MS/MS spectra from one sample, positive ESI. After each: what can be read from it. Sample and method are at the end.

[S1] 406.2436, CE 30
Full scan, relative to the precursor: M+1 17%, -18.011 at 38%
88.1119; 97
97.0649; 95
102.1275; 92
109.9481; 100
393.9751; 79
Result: Tentative composition C19H36NO8+. A better scan would help confirm this. RT 10.4 min.
Assigned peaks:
88.1119: C5H14N+
97.0649: C6H9O+
102.1275: C6H16N+

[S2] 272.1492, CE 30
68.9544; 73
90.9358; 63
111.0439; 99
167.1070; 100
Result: Tentative composition C13H22NO5+. The spectrum may be mixed. RT 10.3 min.
Assigned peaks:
111.0439: C6H7O2+
167.1070: C10H15O2+

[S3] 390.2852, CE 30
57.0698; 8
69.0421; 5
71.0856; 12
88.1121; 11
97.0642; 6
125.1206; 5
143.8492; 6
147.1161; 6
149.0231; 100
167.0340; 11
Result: Tentative composition C20H40NO6+. Another ion of the same compound would help confirm this. The spectrum may be mixed. RT 10.4 min.
Assigned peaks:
57.0698: C4H9+
71.0856: C5H11+
88.1121: C5H14N+
97.0642: C6H9O+
147.1161: C11H15+
149.0231: C8H5O3+
167.0340: C8H7O4+

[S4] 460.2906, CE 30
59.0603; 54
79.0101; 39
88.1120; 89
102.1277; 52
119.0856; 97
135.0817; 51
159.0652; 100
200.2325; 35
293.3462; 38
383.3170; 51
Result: Tentative composition C23H42NO8+. The call may need more than this one scan. The spectrum may be mixed. RT 10.4 min.
Assigned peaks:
119.0856: C9H11+
159.0652: C7H11O4+

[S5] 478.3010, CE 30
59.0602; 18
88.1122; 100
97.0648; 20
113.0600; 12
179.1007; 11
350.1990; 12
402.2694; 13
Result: Fragments with one fitting formula: 113.0600 C6H9O2+, 97.0648 C6H9O+, 88.1122 C5H14N+, 59.0602 C2H7N2+. No formula scored well. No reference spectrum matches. The spectrum may be mixed. RT 10.3 min.

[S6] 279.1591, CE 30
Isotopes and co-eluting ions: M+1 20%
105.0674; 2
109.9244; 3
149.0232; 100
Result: Tentative composition C16H23O4+. Class: Benzene and substituted derivatives. RT 10.3 min.
Chance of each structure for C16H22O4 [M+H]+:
Dibutyl phthalate, CCCCOC(=O)c1ccccc1C(=O)OCCCC (0.26)
Diisobutyl phthalate, CC(C)COC(=O)c1ccccc1C(=O)OCC(C)C (0.06)
Octyl hydrogen phthalate, CCCCCCCCOC(=O)c1ccccc1C(=O)O (0.05)
other (0.63)
Assigned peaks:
149.0232: C8H5O3+

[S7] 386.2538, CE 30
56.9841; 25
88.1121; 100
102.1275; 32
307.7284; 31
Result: Tentative composition C20H36NO6+. A better scan would help confirm this. The spectrum may be mixed. RT 10.4 min.
Assigned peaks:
88.1121: C5H14N+
102.1275: C6H16N+

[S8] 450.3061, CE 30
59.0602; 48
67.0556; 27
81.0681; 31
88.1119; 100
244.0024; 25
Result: Fragments with one fitting formula: 88.1119 C5H14N+, 59.0602 C2H7N2+. No formula scored well. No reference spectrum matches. The spectrum may be mixed. RT 10.3 min.

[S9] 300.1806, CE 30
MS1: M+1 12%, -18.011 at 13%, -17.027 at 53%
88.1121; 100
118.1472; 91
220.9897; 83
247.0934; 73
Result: Tentative composition C15H26NO5+. Some main peaks are unassigned, so the spectrum may be mixed. RT 10.3 min.

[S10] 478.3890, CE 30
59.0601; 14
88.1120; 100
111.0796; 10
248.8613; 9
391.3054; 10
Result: Tentative composition C29H52NO4+. The spectrum may be mixed. RT 10.4 min.
Assigned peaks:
88.1120: C5H14N+
111.0796: C7H11O+

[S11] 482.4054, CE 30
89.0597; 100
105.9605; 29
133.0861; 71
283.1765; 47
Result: Ion C25H56NO7+, likely [M+NH4]+ of C25H52O7; structure open. A better scan would help confirm this. The spectrum may be mixed. RT 10.4 min.
Chance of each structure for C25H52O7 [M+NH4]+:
CCCCCCCCCCCCCOCCOCCOCCOCCOCCOCCO (0.34)
other (0.66)

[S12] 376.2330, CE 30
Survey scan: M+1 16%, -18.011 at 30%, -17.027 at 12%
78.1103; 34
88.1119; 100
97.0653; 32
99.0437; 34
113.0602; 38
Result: Tentative composition C18H34NO7+. A better scan would help confirm this. RT 10.3 min.
Assigned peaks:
88.1119: C5H14N+
97.0653: C6H9O+
99.0437: C5H7O2+
113.0602: C6H9O2+

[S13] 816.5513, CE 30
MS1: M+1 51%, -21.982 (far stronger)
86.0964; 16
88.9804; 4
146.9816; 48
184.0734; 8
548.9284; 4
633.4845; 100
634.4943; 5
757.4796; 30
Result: Ion C45H80NNaO8P+, likely [M+Na]+ of C45H80NO8P; structure open. Class: Glycerophospholipids. RT 10.3 min.
Assigned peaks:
86.0964: C5H12N+
146.9816: C2H5NaO4P+

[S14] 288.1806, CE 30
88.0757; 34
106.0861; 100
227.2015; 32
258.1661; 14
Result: Composition C14H26NO5+; not identified further. A better scan would help confirm this. The spectrum may be mixed. RT 10.4 min.
Assigned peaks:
88.0757: C4H10NO+
106.0861: C4H12NO2+

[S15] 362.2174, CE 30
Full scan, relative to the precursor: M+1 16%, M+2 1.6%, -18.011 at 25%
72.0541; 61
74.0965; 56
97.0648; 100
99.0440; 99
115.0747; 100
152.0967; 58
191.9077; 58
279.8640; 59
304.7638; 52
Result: Tentative composition C17H32NO7+. A better scan would help confirm this. RT 10.4 min.
Assigned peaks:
97.0648: C6H9O+
99.0440: C5H7O2+
115.0747: C6H11O2+

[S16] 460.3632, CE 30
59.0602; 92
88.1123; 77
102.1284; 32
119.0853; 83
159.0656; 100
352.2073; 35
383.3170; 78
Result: Composition C25H50NO6+; not identified further. Class: Glycerolipids. A better scan would help confirm this. The spectrum may be mixed. RT 10.3 min.
Assigned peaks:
119.0853: C9H11+
159.0656: C7H11O4+

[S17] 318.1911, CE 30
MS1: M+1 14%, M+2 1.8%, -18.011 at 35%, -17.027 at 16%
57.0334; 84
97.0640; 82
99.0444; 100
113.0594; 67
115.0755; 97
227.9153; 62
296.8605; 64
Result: Tentative composition C15H28NO6+. RT 10.3 min.
Chance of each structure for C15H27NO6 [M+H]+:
CC1(C)OCC(COCCOCCOCCOCCC#N)O1 (0.10)
other (0.90)
Assigned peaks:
57.0334: C3H5O+
97.0640: C6H9O+
99.0444: C5H7O2+
113.0594: C6H9O2+
115.0755: C6H11O2+

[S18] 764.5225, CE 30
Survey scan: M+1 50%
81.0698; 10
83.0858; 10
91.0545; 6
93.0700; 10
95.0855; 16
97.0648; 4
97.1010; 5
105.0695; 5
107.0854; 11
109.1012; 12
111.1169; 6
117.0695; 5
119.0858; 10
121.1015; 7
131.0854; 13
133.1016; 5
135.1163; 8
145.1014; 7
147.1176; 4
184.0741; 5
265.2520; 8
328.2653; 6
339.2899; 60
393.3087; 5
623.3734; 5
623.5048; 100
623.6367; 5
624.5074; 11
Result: Composition C43H75NO8P+; not identified further. RT 10.3 min.
Assigned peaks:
81.0698: C6H9+
83.0858: C6H11+
91.0545: C7H7+
93.0700: C7H9+
95.0855: C7H11+
97.0648: C6H9O+
97.1010: C7H13+
105.0695: C8H9+
107.0854: C8H11+
109.1012: C8H13+
111.1169: C8H15+
117.0695: C9H9+
119.0858: C9H11+
121.1015: C9H13+
131.0854: C10H11+
133.1016: C10H13+
135.1163: C10H15+
145.1014: C11H13+
147.1176: C11H15+
265.2520: C18H33O+
339.2899: C21H39O3+

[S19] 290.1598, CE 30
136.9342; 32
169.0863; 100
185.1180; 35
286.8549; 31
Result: Composition C13H24NO6+; not identified further. A better scan would help confirm this. The spectrum may be mixed. RT 10.3 min.
Chance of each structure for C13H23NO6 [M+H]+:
diethyl 2-[(2S)-4-methyl-1-nitropentan-2-yl]propanedioate, CCOC(=O)C(C(=O)OCC)C(CC(C)C)C[N+](=O)[O-] (0.15)
other (0.85)
Assigned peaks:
169.0863: C9H13O3+

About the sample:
Organism or sample type: Caenorhabditis elegans
MS platform: Thermo Orbitrap ID-X Tribrid
Study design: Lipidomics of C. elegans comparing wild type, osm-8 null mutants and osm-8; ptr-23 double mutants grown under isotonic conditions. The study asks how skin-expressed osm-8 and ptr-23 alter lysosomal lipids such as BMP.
Material: whole worms (day 1 adults)
Method: positive mode lipidomics, C18
Time: day 1 adult
Genotype: osm-8(dr170) mutant
Medium: NGM plates with OP50, 51 mM NaCl
Project: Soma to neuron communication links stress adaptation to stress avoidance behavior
